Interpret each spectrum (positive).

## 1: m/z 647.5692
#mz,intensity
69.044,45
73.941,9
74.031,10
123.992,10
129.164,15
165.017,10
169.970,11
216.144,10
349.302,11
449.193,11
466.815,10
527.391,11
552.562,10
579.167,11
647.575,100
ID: Tentative composition C38H76N2NaO4+. This ion alone may not settle the call. Elutes at 674 s.

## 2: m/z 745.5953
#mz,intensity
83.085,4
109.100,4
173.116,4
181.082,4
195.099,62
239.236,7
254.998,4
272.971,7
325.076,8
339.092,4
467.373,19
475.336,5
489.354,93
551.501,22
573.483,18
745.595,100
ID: Likely formula C44H82O7 ([M+Na]+, ion C44H82NaO7+). Elutes at 762 s.
Structure candidates for C44H82O7 [M+Na]+, most likely first: CCCCCCCCCCCCCCCC(=O)OCC(COC(=O)CCCCCCCCCCCCCCC)OC(=O)CC(C)C(C)C(C)C=O (0.05); something else (0.95)
Fragment ions: 83.085 C6H11+; 109.100 C8H13+; 181.082 C8H14NaO3+; 195.099 C9H16NaO3+; 239.236 C16H31O+; 489.354 C28H50NaO5+; 573.483 C35H66NaO4+; 745.595 C44H82NaO7+ (precursor)

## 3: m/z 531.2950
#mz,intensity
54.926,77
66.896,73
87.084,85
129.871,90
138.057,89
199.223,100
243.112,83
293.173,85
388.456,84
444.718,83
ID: Tentative composition C30H43O8+. Elutes at 600 s.

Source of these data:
Instrument: LTQ Orbitrap Elite
Run type: blank
Title: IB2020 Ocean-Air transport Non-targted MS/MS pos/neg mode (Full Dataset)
